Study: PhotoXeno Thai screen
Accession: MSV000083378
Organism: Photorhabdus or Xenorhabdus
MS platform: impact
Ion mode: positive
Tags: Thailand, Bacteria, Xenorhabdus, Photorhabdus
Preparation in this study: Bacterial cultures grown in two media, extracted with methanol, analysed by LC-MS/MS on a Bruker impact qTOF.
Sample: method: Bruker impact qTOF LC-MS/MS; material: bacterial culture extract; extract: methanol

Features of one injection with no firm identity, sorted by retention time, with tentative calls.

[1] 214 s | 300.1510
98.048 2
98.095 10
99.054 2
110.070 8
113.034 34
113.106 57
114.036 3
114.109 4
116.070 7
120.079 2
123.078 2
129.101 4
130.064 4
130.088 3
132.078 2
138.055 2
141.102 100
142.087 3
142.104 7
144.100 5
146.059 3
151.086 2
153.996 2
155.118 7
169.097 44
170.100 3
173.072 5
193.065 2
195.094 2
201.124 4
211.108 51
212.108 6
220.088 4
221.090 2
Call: By mass alone: 116.070 C5H10NO2+, 113.106 C6H13N2+, 98.095 C6H12N+.

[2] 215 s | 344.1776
96.080 4
98.022 5 C4H4NO2+
101.070 3
110.069 6 C5H8N3+
116.070 100 C5H10NO2+
117.073 7
120.056 2
120.080 6 C8H10N+
128.070 3
129.101 4
130.049 2
132.101 2
134.071 2
141.101 7 C7H13N2O+
142.121 6 C8H16NO+
155.117 3
156.065 2
156.102 12 C8H14NO2+
157.101 2
166.087 3
169.132 3
181.134 3
183.113 5 C9H15N2O2+
184.097 3
185.091 5 C8H13N2O3+
199.144 2
200.138 3
201.123 59 C9H17N2O3+
202.126 4
211.107 3
215.141 3
Call: Likely formula C15H25N3O6 ([M+H]+, ion C15H26N3O6+). Likely class: Carboxylic acids and derivatives. (p = 0.83).
Structure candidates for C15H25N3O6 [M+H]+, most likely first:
Asp-Ile-Pro, CCC(C)C(NC(=O)C(N)CC(=O)O)C(=O)N1CCCC1C(=O)O 0.28
Asp-Leu-Pro, CC(C)CC(NC(=O)C(N)CC(=O)O)C(=O)N1CCCC1C(=O)O 0.05
other 0.67

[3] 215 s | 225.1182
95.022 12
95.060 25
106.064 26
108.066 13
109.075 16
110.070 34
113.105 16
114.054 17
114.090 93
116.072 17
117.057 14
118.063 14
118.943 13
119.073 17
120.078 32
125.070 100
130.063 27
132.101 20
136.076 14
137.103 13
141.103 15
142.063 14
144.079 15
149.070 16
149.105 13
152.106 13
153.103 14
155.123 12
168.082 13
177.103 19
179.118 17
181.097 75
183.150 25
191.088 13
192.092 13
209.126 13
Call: By mass alone: 113.105 C6H13N2+.

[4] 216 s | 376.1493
95.059 5 C5H7N2+
102.054 17 C4H8NO2+
104.052 19 C4H10NS+
110.071 16 C5H8N3+
116.070 100 C5H10NO2+
117.074 5
118.049 3
120.080 5 C8H10N+
122.070 13 C6H8N3+
128.070 3
129.102 4
130.064 5 C9H8N+
136.076 6 C8H10NO+
139.087 3
140.070 6 C7H10NO2+
146.059 7 C9H8NO+
150.065 10 C7H8N3O+
152.143 3
155.117 3
156.077 4
159.092 9 C10H11N2+
167.081 37 C8H11N2O2+
185.092 39 C8H13N2O3+
186.092 3
188.071 20
195.076 3
201.122 3
205.098 4
213.088 3
215.084 3
233.096 25
234.099 3
235.153 4
263.149 4 C12H23O6+
265.086 3
281.115 3
Call: Likely formula C15H25N3O6S ([M+H]+, ion C15H26N3O6S+). Likely class: Carboxylic acids and derivatives. (p = 0.81).
Structure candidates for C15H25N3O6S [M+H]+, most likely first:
Glu-Met-Pro, CSCCC(NC(=O)C(N)CCC(=O)O)C(=O)N1CCCC1C(=O)O 0.43
other 0.57

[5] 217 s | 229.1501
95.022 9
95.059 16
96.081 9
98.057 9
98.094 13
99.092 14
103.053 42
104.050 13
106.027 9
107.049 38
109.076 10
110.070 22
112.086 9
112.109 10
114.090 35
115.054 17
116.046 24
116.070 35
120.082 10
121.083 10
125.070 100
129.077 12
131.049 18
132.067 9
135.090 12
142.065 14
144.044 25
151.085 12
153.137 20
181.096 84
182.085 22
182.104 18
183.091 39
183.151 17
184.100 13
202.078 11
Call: By mass alone: 109.076 C6H9N2+, 99.092 C5H11N2+, 98.094 C6H12N+, 96.081 C6H10N+.

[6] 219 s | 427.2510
98.095 27 C6H12N+
102.054 7 C4H8NO2+
110.070 12 C5H8N3+
112.111 22 C7H14N+
116.070 76 C5H10NO2+
117.073 6
130.049 10 C5H8NO3+
130.066 5 C9H8N+
133.061 24 C4H9N2O3+
141.138 21 C8H17N2+
155.118 45 C8H15N2O+
157.061 6 C6H9N2O3+
169.133 54 C9H17N2O+
170.137 9
175.072 6 C6H11N2O4+
183.113 15 C9H15N2O2+
183.149 52 C10H19N2O+
185.092 13 C8H13N2O3+
197.128 100 C10H17N2O2+
198.131 14
199.107 9 C9H15N2O3+
201.087 7 C8H13N2O4+
203.067 18 C7H11N2O5+
211.144 33 C11H19N2O2+
212.147 6
213.124 22
215.104 6
217.119 25
227.102 6 C10H15N2O4+
229.155 7 C11H21N2O3+
288.154 6 C12H22N3O5+
296.197 9 C15H26N3O3+
298.141 6
312.192 18
315.169 6 C18H23N2O3+
427.254 6 C20H35N4O6+ precursor
Call: Likely formula C20H34N4O6 ([M+H]+, ion C20H35N4O6+). (p = 0.78)

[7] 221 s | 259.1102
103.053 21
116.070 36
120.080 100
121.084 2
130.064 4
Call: Tentative formulas, best first: C11H19N2O3S+ 0.71. If right, neutral C11H18N2O3S, [M+H]+. If C11H19N2O3S+: main product ions: 120.080 C8H10N+, 116.070 C5H10NO2+, 103.053 C8H7+.

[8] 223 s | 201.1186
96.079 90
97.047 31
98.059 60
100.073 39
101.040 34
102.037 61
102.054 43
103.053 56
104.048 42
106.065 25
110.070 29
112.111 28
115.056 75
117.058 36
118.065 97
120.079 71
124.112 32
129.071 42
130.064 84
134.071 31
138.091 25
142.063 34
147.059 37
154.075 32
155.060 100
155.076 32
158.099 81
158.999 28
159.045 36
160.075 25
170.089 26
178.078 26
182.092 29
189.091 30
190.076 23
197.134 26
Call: Neutral losses: C2H6O to 155.076. By mass alone: 124.112 C8H14N+.

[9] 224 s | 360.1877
98.059 14 C5H8NO+
98.095 7 C6H12N+
102.054 9 C4H8NO2+
103.053 9 C8H7+
110.071 10 C5H8N3+
116.070 61 C5H10NO2+
120.080 99 C8H10N+
121.083 11
126.055 8 C6H8NO2+
128.070 3
129.100 6
130.049 6 C5H8NO3+
130.065 3
132.100 4 C6H14NO2+
139.050 17 C6H7N2O2+
144.066 4
146.062 12
147.073 4
151.086 4
156.079 8 C11H10N+
167.044 6 C7H7N2O3+
180.114 4
181.062 6
181.133 8 C10H17N2O+
183.114 4
186.114 3
198.110 4
209.056 18 C9H9N2O4+
213.123 100 C10H17N2O3+
214.127 12
216.088 22
217.133 28 C13H17N2O+
220.090 4
225.159 5 C12H21N2O2+
227.066 8
245.127 8 C14H17N2O2+
Call: [M+H]+ of C19H25N3O4; probably Phe-Pro-Pro, NC(Cc1ccccc1)C(=O)N1CCCC1C(=O)N1CCCC1C(=O)O or a near isomer. Likely class: Polypeptides. (p = 0.72).
Structure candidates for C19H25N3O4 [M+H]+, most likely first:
Phe-Pro-Pro, NC(Cc1ccccc1)C(=O)N1CCCC1C(=O)N1CCCC1C(=O)O 0.72
other 0.28

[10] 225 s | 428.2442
98.096 23 C6H12N+
101.069 9
102.054 11 C4H8NO2+
110.069 8 C5H8N3+
112.075 8 C6H10NO+
112.110 11 C7H14N+
116.069 100 C5H10NO2+
120.080 8 C8H10N+
129.102 14
130.049 11 C5H8NO3+
130.064 8 C9H8N+
130.086 7 C6H12NO2+
133.061 20 C4H9N2O3+
141.138 14 C8H17N2+
144.079 11 C10H10N+
155.117 44 C8H15N2O+
159.091 9 C10H11N2+
169.134 52 C9H17N2O+
170.137 7
175.072 10 C6H11N2O4+
183.114 23 C9H15N2O2+
183.150 26 C10H19N2O+
197.128 96 C10H17N2O2+
198.131 12
200.103 9 C8H14N3O3+
201.087 7 C8H13N2O4+
203.067 10
211.145 12
213.123 20 C10H17N2O3+
215.103 7
217.118 16 C9H17N2O4+
229.155 10 C11H21N2O3+
235.156 14 C12H19N4O+
296.196 13 C15H26N3O3+
312.191 9 C15H26N3O4+
315.167 6
Call: Likely formula C19H33N5O6 ([M+H]+, ion C19H34N5O6+). A better scan would help confirm this. (p = 0.77)

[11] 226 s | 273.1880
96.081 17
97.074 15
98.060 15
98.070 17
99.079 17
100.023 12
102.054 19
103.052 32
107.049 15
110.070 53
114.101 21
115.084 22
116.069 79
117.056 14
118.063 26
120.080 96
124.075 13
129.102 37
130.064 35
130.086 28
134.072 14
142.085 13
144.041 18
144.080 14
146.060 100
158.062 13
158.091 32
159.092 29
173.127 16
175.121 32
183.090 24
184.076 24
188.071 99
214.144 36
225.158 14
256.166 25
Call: By mass alone: 116.069 C5H10NO2+, 115.084 C5H11N2O+, 102.054 C4H8NO2+.

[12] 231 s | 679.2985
102.054 9 C4H8NO2+
110.070 14 C5H8N3+
116.070 100 C5H10NO2+
120.079 10 C8H10N+
135.054 12 C7H7N2O+
147.076 9 C5H11N2O3+
156.077 11
173.130 16 C13H17+
180.077 8
201.124 27
213.123 54 C10H17N2O3+
227.101 12
229.119 15
229.155 9
234.125 11
247.131 9
258.109 8
261.135 12
262.129 27
263.140 11
273.105 12
275.070 14
290.124 26
293.158 8
306.159 8 C19H20N3O+
311.172 7
332.109 8
402.126 11
405.188 80
406.192 14
408.190 9
453.210 10
532.244 10
564.243 21
565.239 8
679.303 57 C29H43N8O11+ precursor
Call: Best ion formula, uncertain: C29H43N8O11+. (p = 0.51)

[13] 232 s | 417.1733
98.058 12
102.054 98 C4H8NO2+
110.070 18 C5H8N3+
116.070 88 C5H10NO2+
118.086 9 C5H12NO2+
120.064 35 C4H10NO3+
125.071 18 C6H9N2O+
128.106 11 C7H14NO+
129.102 11
130.050 15 C5H8NO3+
130.085 18 C6H12NO2+
141.065 15 C6H9N2O2+
142.050 12 C6H8NO3+
144.065 74 C6H10NO3+
145.067 12
147.111 12 C6H15N2O2+
148.059 9 C5H10NO4+
149.023 22 C8H5O3+
156.076 13 C6H10N3O2+
159.078 13
159.092 31 C10H11N2+
166.060 24 C7H8N3O2+
171.077 11 C7H11N2O3+
173.128 18 C8H17N2O2+
187.071 27 C7H11N2O4+
187.109 19
201.123 11 C9H17N2O3+
213.124 9
229.119 13
243.134 9
247.129 100
248.131 13
255.132 10 C12H19N2O4+
256.142 16 C15H18N3O+
303.096 20 C15H15N2O5+
320.124 14 C15H18N3O5+
Call: Best ion formula, uncertain: C20H25N4O6+. (p = 0.56)

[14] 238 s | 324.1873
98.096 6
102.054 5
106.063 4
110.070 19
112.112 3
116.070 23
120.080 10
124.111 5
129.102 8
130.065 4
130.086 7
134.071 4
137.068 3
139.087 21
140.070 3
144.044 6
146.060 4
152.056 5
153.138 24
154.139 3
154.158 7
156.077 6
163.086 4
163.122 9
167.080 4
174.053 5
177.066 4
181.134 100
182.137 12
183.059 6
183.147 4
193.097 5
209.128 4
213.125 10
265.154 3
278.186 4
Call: By mass alone: 154.158 C10H20N+, 116.070 C5H10NO2+, 102.054 C4H8NO2+, 98.096 C6H12N+.

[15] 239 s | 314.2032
95.084 3
98.095 39 C6H12N+
99.099 3
102.054 2
112.111 67 C7H14N+
113.114 6
116.070 21 C5H10NO2+
118.086 7 C5H12NO2+
126.090 3
128.106 2
141.138 15 C8H17N2+
142.141 2
144.101 2
154.158 4
155.117 100 C8H15N2O+
156.120 6
169.133 27 C9H17N2O+
170.137 3
173.129 18 C8H17N2O2+
197.128 14 C10H17N2O2+
201.123 84 C9H17N2O3+
202.127 7
Call: Likely formula C15H27N3O4 ([M+H]+, ion C15H28N3O4+). Likely class: Carboxylic acids and derivatives. (p = 0.71)

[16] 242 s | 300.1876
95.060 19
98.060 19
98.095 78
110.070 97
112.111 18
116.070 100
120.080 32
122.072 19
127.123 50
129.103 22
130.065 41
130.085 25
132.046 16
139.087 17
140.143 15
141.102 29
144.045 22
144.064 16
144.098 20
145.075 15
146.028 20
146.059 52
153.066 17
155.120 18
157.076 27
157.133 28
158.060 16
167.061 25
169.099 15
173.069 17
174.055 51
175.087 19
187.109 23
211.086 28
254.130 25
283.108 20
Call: By mass alone: 140.143 C9H18N+, 139.087 C7H11N2O+, 127.123 C7H15N2+, 116.070 C5H10NO2+, 112.111 C7H14N+, 98.095 C6H12N+.
